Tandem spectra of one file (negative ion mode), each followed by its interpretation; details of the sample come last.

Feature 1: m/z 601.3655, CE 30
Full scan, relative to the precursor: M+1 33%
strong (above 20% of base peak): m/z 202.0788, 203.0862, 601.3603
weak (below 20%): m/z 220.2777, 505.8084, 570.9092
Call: Ranked ion formulas (unconfirmed): C35H54O6P- 0.63. The first would be C35H55O6P as [M-H]-. RT = 5 s

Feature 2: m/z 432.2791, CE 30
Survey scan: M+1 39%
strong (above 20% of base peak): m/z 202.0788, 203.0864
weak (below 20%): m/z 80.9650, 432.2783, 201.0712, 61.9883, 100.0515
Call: Ranked ion formulas (unconfirmed): C22H42NO5S- 0.78. The first would be C22H43NO5S as [M-H]-. RT = 3 s

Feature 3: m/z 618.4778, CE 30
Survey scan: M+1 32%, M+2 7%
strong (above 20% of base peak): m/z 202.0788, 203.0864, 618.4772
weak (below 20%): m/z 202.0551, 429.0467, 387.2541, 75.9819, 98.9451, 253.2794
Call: Ranked ion formulas (unconfirmed): C34H68NO6S- 0.11. RT = 8 s

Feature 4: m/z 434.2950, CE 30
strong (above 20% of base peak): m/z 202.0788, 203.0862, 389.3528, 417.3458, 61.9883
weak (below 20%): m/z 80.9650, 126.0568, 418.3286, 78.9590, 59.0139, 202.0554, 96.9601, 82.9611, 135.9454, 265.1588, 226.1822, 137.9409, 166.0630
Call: Ranked ion formulas (unconfirmed): C22H44NO5S- 0.09. The spectrum may be mixed. RT = 5 s

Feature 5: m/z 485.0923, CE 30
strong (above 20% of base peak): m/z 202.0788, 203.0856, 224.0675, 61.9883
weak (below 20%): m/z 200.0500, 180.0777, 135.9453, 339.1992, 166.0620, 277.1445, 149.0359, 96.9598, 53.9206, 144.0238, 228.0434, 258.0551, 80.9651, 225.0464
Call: Ranked ion formulas (unconfirmed): C25H17N4O5S- 0.17. The spectrum may be mixed. RT = 2 s

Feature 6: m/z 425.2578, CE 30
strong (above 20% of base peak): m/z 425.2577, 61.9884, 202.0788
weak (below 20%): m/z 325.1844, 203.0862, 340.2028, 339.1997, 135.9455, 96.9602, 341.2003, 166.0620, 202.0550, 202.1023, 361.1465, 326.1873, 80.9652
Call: Ranked ion formulas (unconfirmed): C22H38N2O4P- 0.12. The spectrum may be mixed. RT = 9 s

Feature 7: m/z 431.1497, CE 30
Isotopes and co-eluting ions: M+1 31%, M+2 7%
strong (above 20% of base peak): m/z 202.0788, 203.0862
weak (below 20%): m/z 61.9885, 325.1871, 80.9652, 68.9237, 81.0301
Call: Ranked ion formulas (unconfirmed): C18H27N2O8S- 0.30. RT = 2 s

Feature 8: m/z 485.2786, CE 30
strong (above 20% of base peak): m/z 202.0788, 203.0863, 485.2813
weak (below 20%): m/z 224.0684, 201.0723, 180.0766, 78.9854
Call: Ranked ion formulas (unconfirmed): C22H45O9S- 0.38. The spectrum may be mixed. RT = 2 s

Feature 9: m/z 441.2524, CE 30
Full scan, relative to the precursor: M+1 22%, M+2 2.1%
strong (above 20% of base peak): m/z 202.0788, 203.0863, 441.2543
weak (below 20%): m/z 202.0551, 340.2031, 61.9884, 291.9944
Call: Ranked ion formulas (unconfirmed): C22H38N2O5P- 0.16. RT = 1 s

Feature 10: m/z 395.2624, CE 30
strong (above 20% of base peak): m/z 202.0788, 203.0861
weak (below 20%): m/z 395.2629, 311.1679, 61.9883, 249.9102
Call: Ranked ion formulas (unconfirmed): C23H39O3S- 0.86. The first would be C23H40O3S as [M-H]-. The spectrum may be mixed. RT = 5 s

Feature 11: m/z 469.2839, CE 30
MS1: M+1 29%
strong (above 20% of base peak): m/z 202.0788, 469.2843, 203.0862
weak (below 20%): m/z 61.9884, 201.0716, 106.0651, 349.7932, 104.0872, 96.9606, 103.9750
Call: Ranked ion formulas (unconfirmed): C23H41N4O4S- 0.22. RT = 7 s

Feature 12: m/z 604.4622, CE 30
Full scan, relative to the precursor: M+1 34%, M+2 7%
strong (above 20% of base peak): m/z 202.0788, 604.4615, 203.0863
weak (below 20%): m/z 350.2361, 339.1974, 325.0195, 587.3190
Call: Ion C33H66NO6S-, likely [M-H]- of C33H67NO6S; structure open. RT = 7 s

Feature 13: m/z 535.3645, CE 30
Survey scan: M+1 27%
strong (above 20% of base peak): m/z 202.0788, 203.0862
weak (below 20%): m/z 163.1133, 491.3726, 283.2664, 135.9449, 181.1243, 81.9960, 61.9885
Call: Ranked ion formulas (unconfirmed): C31H51O7- 0.75. The first would be C31H52O7 as [M-H]-. Under C31H51O7-: main product ions: 491.3726 C30H51O5-, 163.1133 C11H15O-. RT = 8 s

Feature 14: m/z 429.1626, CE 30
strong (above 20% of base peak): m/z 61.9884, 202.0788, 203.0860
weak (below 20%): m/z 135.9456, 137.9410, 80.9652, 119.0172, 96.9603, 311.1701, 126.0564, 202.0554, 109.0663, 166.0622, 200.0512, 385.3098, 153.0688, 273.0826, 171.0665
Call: No confident match or formula. The spectrum may be mixed. RT = 5 s

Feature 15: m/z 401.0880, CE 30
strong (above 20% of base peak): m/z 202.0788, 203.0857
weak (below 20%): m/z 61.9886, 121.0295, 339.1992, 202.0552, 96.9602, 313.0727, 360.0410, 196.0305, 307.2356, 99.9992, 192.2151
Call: Not annotated. The spectrum may be mixed. RT = 7 s

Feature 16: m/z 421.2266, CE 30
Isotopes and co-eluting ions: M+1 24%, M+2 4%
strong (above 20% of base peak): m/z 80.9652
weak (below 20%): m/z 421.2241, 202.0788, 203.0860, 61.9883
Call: Likely Docusate, CCCCC(CC)COC(=O)CC(C(=O)OCC(CC)CCCC)S(=O)(=O)O or a close isomer (C20H38O7S, [M-H]-). Class: Fatty Acyls. RT = 6 s.
Candidates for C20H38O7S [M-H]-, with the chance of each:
  Docusate, CCCCC(CC)COC(=O)CC(C(=O)OCC(CC)CCCC)S(=O)(=O)O, p=0.27
  1,4-dioctoxy-1,4-dioxobutane-2-sulfonic acid, CCCCCCCCOC(=O)CC(C(=O)OCCCCCCCC)S(=O)(=O)O, p=0.06
  1,4-di(octan-4-yloxy)-1,4-dioxobutane-2-sulfonic acid, CCCCC(CCC)OC(=O)CC(C(=O)OC(CCC)CCCC)S(=O)(=O)O, p=0.05
  2,3-bis(2-ethylhexyl)-2-sulfobutanedioic acid, CCCCC(CC)CC(C(=O)O)C(CC(CC)CCCC)(C(=O)O)S(=O)(=O)O, p=0.04
  1,4-di(octan-3-yloxy)-1,4-dioxobutane-2-sulfonic acid, CCCCCC(CC)OC(=O)CC(C(=O)OC(CC)CCCCC)S(=O)(=O)O, p=0.04
  none of these, p=0.54
Peak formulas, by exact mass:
  80.9652: HO3S-
  421.2241: C20H37O7S- precursor

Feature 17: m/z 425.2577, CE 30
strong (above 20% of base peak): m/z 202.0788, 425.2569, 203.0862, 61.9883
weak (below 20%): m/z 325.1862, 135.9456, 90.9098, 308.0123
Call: Ranked ion formulas (unconfirmed): C22H38N2O4P- 0.10. The spectrum may be mixed. RT = 4 s

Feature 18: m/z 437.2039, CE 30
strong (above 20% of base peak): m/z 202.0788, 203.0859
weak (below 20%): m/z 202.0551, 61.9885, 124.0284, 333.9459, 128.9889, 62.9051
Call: Ranked ion formulas (unconfirmed): C20H29N4O7- 0.45. The spectrum may be mixed. RT = 4 s

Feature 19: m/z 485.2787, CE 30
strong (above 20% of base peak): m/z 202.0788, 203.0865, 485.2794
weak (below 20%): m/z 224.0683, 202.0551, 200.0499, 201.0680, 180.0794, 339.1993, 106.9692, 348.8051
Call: Ranked ion formulas (unconfirmed): C24H42N2O6P- 0.15. The spectrum may be mixed. RT = 8 s

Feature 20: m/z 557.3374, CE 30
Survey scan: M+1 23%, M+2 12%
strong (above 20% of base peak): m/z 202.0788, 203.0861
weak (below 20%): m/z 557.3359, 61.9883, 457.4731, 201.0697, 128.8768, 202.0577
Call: Ranked ion formulas (unconfirmed): C27H49N4O6S- 0.66. The first would be C27H50N4O6S as [M-H]-. RT = 3 s

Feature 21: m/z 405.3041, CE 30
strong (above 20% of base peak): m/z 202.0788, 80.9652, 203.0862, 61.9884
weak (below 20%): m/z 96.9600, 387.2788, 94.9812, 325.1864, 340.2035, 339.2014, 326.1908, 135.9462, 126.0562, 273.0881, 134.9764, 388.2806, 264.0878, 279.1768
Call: Ranked ion formulas (unconfirmed): C22H45O4S- 0.42. The spectrum may be mixed. RT = 8 s

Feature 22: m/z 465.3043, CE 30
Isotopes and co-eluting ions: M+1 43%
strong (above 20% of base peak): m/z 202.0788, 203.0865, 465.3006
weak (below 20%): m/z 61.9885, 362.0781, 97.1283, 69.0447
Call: Best ion formula, uncertain: C27H45O4S-. RT = 8 s

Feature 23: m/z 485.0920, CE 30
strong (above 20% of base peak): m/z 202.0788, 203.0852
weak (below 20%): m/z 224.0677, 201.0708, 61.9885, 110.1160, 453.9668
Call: Ranked ion formulas (unconfirmed): C25H17N4O5S- 0.27. The spectrum may be mixed. RT = 7 s

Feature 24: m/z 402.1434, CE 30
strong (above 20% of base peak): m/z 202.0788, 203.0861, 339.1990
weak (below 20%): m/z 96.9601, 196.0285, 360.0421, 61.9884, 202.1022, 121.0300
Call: Ranked ion formulas (unconfirmed): C17H25ClN3O6- 0.11. The spectrum may be mixed. RT = 5 s

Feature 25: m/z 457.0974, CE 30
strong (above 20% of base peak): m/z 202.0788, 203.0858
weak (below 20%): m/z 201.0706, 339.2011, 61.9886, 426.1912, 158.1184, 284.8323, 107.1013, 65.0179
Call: Ranked ion formulas (unconfirmed): C24H17N4O4S- 0.16. The spectrum may be mixed. RT = 5 s

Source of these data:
Acquired on: Thermo Orbitrap Exploris 120
Study design: Untargeted metabolomics of wild-type and CRISPR TIGAR-knockout HT-29 Cl.16E goblet-like colon cells grown in bicarbonate-free DMEM with dialyzed serum. The design compares knockout with wild type, three biological replicates each, to see effects on the pentose phosphate pathway.
Run type: pooled QC
Sample: chromatography: HILIC; ACQUITY UPLC BEH Amide (150 x 2.1 mm, 1.7 μm); material: Tumor cells
Dataset: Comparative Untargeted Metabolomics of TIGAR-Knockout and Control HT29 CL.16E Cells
